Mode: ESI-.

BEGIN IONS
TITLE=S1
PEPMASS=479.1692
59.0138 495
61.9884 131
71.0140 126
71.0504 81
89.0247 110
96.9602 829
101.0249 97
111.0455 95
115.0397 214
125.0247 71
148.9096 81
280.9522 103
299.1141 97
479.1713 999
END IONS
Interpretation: Small ions: 125.0247 C6H5O3-, 115.0397 C5H7O3-, 111.0455 C6H7O2-, 101.0249 C4H5O3-, 89.0247 C3H5O3-, 71.0504 C4H7O-, 71.0140 C3H3O2-, 59.0138 C2H3O2-. No formula scored well. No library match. CE 27.5.

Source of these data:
Study organism: Illicium henryi
Instrument: Q Exactive
Dataset: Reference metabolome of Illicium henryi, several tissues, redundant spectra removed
